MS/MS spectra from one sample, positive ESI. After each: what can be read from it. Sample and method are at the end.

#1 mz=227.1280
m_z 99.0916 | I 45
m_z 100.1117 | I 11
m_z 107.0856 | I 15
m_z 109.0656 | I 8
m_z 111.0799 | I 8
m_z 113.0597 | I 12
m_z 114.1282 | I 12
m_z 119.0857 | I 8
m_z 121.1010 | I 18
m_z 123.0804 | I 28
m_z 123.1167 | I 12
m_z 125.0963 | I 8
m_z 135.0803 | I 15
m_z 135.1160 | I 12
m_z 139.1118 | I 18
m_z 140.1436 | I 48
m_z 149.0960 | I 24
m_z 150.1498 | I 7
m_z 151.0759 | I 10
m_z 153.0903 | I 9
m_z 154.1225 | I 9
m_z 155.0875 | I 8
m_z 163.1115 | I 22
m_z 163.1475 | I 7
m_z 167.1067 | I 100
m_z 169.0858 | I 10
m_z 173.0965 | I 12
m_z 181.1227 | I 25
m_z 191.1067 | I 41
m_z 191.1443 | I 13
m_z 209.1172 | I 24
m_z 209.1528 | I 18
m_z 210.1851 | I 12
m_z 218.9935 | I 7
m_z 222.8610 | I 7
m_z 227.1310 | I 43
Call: C12H19O4+; most likely C12H18O4 as [M+H]+. No structure assigned. tR 297 s.
Peak assignments: m/z 209.1172 C12H17O3+ loss of H2O | m/z 191.1067 C12H15O2+ loss of 2 H2O | m/z 181.1227 C11H17O2+ loss of CH2O2 | m/z 173.0965 C12H13O+ loss of 3 H2O | m/z 169.0858 C9H13O3+ loss of C3H6O | m/z 167.1067 C10H15O2+ loss of C2H4O2 | m/z 163.1115 C11H15O+ loss of CH2O2 + H2O | m/z 153.0903 C9H13O2+ loss of C3H6O2 | m/z 151.0759 C9H11O2+ loss of C3H8O2 | m/z 149.0960 C10H13O+ loss of C2H6O3 | m/z 139.1118 C9H15O+ loss of C3H4O3 | m/z 135.1160 C10H15+ loss of C2H4O4 | m/z 135.0803 C9H11O+ loss of C3H8O3 | m/z 125.0963 C8H13O+ loss of C4H6O3 | m/z 123.1167 C9H15+ loss of C3H4O4 | m/z 123.0804 C8H11O+ loss of C4H8O3 | m/z 121.1010 C9H13+ loss of C3H6O4 | m/z 119.0857 C9H11+ loss of C3H8O4 | m/z 113.0597 C6H9O2+ loss of C6H10O2 | m/z 111.0799 C7H11O+ loss of C5H8O3 | m/z 109.0656 C7H9O+ loss of C5H10O3 | m/z 107.0856 C8H11+ loss of C4H8O4

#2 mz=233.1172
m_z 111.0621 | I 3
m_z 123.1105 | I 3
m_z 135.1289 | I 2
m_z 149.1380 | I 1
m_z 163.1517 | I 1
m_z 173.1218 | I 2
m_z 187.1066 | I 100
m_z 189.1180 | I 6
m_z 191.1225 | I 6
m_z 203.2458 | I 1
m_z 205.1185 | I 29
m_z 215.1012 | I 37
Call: C14H17O3+; most likely C14H16O3 as [M+H]+. No structure assigned. Much of the strong signal is not assigned to this ion. tR 345 s.

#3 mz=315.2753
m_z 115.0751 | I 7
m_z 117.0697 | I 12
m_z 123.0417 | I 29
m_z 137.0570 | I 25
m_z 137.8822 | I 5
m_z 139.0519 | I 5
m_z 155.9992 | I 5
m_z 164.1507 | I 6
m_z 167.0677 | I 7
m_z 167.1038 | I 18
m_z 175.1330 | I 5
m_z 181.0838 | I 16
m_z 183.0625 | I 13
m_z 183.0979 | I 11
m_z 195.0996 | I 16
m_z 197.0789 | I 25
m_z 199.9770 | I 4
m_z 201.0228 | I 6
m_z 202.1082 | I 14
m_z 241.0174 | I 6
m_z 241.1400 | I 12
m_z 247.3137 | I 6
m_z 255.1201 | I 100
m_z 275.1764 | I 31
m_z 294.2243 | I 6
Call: Low-mass fragments fit 115.0751 C6H11O2+. No formula scored well. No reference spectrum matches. tR 335 s.

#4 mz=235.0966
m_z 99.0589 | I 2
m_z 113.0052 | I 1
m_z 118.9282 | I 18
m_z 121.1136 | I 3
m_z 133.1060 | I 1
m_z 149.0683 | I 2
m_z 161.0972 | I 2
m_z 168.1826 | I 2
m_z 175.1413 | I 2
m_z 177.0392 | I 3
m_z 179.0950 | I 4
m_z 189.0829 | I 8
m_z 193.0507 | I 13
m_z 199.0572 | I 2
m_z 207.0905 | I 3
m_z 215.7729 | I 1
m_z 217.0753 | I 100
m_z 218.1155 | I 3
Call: Ion formula C13H15O4+; adduct and structure open. A better scan would help confirm this. Much of the strong signal is not assigned to this ion. tR 355 s.

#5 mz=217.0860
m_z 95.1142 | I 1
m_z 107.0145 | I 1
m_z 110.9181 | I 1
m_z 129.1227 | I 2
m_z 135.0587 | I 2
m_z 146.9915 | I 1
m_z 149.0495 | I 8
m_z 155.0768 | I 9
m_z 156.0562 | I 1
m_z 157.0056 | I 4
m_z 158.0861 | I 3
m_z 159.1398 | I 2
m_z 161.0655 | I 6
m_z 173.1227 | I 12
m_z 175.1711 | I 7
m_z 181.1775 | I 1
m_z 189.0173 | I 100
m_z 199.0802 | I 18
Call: Ion formula C13H13O3+; adduct and structure open. A better scan would help confirm this. Much of the strong signal is not assigned to this ion. tR 362 s.

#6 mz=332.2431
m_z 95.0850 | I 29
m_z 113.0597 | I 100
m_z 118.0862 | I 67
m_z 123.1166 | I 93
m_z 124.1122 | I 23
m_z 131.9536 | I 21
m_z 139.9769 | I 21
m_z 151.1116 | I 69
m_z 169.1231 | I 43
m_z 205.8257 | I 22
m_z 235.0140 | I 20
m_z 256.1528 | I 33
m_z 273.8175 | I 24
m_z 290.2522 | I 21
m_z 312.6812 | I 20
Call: Candidate ion formulas, none certain: C17H34NO5+ (51% of fragment height). Assuming C17H34NO5+: fragments: 169.1231 C10H17O2+, 151.1116 C10H15O+, 124.1122 C8H14N+, 123.1166 C9H15+, 118.0862 C5H12NO2+, 113.0597 C6H9O2+, 95.0850 C7H11+. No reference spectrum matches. tR 364 s.

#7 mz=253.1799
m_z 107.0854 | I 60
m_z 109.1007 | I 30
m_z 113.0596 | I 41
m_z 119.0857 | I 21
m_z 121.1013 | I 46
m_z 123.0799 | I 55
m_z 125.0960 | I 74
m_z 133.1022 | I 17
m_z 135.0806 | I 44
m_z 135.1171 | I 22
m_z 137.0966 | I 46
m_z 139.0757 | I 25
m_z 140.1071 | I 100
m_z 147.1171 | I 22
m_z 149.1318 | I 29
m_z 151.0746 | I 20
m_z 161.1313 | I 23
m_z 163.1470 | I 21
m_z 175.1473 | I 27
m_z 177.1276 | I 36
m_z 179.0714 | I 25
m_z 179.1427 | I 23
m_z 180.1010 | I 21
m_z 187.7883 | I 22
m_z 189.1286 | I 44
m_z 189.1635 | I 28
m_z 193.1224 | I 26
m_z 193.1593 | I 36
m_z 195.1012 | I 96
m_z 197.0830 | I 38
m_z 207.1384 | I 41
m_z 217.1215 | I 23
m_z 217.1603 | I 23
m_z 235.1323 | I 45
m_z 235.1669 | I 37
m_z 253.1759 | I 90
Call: C15H25O3+; most likely C15H24O3 as [M+H]+. No structure assigned. tR 336 s.
Peak assignments: m/z 207.1384 C13H19O2+ loss of C2H6O | m/z 195.1012 C11H15O3+ loss of C4H10 | m/z 193.1593 C13H21O+ loss of C2H4O2 | m/z 193.1224 C12H17O2+ loss of C3H8O | m/z 189.1635 C14H21+ loss of CH2O2 + H2O | m/z 179.1427 C12H19O+ loss of C3H6O2 | m/z 177.1276 C12H17O+ loss of C3H8O2 | m/z 175.1473 C13H19+ loss of C2H6O3 | m/z 163.1470 C12H19+ loss of C3H6O3 | m/z 151.0746 C9H11O2+ loss of C6H14O | m/z 149.1318 C11H17+ loss of C4H8O3 | m/z 147.1171 C11H15+ loss of C4H10O3 | m/z 139.0757 C8H11O2+ loss of C7H14O | m/z 137.0966 C9H13O+ loss of C6H12O2 | m/z 135.1171 C10H15+ loss of C5H10O3 | m/z 135.0806 C9H11O+ loss of C6H14O2 | m/z 125.0960 C8H13O+ loss of C7H12O2 | m/z 123.0799 C8H11O+ loss of C7H14O2 | m/z 121.1013 C9H13+ loss of C6H12O3 | m/z 119.0857 C9H11+ loss of C6H14O3 | m/z 113.0596 C6H9O2+ loss of C9H16O | m/z 109.1007 C8H13+ loss of C7H12O3 | m/z 107.0854 C8H11+ loss of C7H14O3

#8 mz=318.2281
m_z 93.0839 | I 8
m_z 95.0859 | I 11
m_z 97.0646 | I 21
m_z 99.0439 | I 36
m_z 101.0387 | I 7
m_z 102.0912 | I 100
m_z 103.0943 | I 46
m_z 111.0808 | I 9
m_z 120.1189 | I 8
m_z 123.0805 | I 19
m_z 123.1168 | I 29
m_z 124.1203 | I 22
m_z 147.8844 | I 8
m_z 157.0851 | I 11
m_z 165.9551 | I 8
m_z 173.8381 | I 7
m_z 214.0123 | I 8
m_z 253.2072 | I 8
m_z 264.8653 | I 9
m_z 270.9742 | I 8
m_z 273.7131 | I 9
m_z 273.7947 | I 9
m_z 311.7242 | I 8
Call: Low-mass fragments fit 123.1168 C9H15+, 111.0808 C7H11O+, 102.0912 C5H12NO+, 101.0387 C8H5+, 99.0439 C5H7O2+, 97.0646 C6H9O+, 95.0859 C7H11+. No formula scored well. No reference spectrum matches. tR 288 s.

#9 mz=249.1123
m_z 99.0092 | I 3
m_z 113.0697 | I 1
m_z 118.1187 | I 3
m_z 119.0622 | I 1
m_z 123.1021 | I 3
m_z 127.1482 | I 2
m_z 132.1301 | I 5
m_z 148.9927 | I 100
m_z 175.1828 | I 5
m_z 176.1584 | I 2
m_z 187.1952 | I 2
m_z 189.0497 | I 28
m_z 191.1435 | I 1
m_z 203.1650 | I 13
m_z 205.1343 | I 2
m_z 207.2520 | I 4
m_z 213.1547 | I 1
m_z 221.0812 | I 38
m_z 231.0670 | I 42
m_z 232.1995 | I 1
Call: Ion formula C14H17O4+; adduct and structure open. A better scan would help confirm this. Much of the strong signal is not assigned to this ion. tR 351 s.

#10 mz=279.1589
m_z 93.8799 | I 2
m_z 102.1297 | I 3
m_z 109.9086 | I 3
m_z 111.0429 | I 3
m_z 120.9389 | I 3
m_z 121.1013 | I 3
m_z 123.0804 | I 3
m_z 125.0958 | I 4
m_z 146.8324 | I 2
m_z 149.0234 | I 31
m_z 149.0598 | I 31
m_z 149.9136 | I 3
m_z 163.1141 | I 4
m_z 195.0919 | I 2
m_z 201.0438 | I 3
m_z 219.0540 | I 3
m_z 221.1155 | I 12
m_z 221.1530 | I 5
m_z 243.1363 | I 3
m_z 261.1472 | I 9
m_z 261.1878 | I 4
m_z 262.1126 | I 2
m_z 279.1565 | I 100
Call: C16H23O4+; most likely C16H22O4 as [M+H]+. No structure assigned. Class: Benzene and substituted derivatives. A better scan would help confirm this. tR 317 s.
Peak assignments: m/z 279.1565 C16H23O4+ precursor | m/z 261.1472 C16H21O3+ loss of H2O | m/z 221.1530 C14H21O2+ loss of C2H2O2 | m/z 149.0598 C9H9O2+ loss of C7H14O2 | m/z 149.0234 C8H5O3+ loss of C8H18O | m/z 125.0958 C8H13O+ loss of C8H10O3 | m/z 123.0804 C8H11O+ loss of C8H12O3 | m/z 121.1013 C9H13+ loss of C7H10O4

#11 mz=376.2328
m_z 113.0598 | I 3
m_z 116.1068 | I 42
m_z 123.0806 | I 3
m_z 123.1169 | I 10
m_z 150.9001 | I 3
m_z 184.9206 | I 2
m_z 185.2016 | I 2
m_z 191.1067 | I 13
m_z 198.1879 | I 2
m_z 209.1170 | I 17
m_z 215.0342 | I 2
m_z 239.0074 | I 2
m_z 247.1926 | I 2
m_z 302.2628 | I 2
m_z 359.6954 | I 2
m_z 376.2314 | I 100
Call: Low-mass fragments fit 123.1169 C9H15+, 123.0806 C8H11O+, 116.1068 C6H14NO+, 113.0598 C6H9O2+. Candidate ion formulas, none certain: C18H34NO7+ (54% of fragment height). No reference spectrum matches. tR 337 s.

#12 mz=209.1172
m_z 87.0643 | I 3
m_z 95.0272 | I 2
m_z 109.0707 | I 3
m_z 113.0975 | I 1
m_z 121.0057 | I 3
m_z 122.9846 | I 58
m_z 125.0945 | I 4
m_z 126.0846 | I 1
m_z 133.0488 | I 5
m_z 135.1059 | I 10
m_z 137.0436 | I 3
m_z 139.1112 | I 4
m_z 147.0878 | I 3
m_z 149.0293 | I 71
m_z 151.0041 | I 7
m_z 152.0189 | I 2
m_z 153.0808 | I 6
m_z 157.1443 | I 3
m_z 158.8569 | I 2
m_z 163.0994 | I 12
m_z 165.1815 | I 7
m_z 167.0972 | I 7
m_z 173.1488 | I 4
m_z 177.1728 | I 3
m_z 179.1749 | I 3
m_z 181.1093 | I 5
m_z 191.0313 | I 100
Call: Ion formula C12H17O3+; adduct and structure open. A better scan would help confirm this. Much of the strong signal is not assigned to this ion. tR 353 s.

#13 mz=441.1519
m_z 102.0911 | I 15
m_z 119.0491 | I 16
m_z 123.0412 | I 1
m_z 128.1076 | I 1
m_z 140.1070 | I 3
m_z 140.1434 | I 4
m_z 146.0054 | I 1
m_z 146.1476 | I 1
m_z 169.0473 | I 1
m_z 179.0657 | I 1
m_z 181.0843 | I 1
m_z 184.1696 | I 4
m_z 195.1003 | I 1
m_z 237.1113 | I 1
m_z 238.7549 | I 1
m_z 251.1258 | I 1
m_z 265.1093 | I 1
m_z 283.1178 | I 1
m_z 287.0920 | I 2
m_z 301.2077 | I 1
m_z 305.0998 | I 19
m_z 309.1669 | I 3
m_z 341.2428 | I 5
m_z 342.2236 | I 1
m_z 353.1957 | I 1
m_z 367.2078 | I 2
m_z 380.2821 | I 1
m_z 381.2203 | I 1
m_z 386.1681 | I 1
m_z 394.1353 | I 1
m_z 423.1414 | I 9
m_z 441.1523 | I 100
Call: Best ion formula, uncertain: C22H26NaO8+. tR 308 s.
Chance of each structure for C22H26O8 [M+Na]+: Cc1ccc(C(=O)OCC(O)C(O)C(O)C(O)COC(=O)c2ccc(C)cc2)cc1 (in silico), p=0.13 | O=C(Cc1ccccc1)OCC(O)C(O)C(O)C(O)COC(=O)Cc1ccccc1, p=0.04 | not listed, p=0.83
Peak assignments: m/z 441.1523 C22H26NaO8+ precursor | m/z 423.1414 C22H24NaO7+ loss of H2O | m/z 305.0998 C14H18NaO6+ loss of C8H8O2 | m/z 287.0920 C16H15O5+ loss of C6H11NaO3 | m/z 283.1178 C14H19O6+ loss of C8H7NaO2 | m/z 251.1258 C12H20NaO4+ loss of C10H6O4 | m/z 237.1113 C13H17O4+ | m/z 181.0843 C8H14NaO3+ | m/z 169.0473 C6H10NaO4+ | m/z 123.0412 C5H8NaO2+ | m/z 119.0491 C8H7O+

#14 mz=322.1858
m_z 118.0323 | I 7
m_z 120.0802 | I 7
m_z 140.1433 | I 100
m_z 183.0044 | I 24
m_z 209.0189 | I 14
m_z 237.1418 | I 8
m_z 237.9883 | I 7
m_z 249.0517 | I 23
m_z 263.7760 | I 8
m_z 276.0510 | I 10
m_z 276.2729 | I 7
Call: Low-mass fragments fit 140.1433 C9H18N+, 120.0802 C8H10N+. No formula scored well. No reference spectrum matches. tR 346 s.

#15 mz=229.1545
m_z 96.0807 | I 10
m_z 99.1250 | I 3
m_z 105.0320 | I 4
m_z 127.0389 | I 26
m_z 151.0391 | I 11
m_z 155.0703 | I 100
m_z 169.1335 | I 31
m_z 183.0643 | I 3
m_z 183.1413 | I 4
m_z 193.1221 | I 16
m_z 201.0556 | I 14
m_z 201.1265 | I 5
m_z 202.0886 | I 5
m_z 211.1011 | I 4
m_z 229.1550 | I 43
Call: Best ion formula, uncertain: C11H21N2O3+. A better scan would help confirm this. tR 316 s.
Peak assignments: m/z 229.1550 C11H21N2O3+ precursor | m/z 169.1335 C9H17N2O+ loss of C2H4O2 | m/z 155.0703 C8H11O3+ loss of C3H10N2 | m/z 127.0389 C6H7O3+ loss of C5H14N2 | m/z 96.0807 C6H10N+ loss of C5H11NO3

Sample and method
Source: Homo sapiens
Mass spectrometer: LTQ Orbitrap Velos
Time: 48 h
Treatment: icMERS-CoV infection
Method: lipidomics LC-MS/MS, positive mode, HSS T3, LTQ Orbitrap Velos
Material: primary lung fibroblasts
Data set: Primary human fibroblasts lipidome response to an icMERS coronavirus
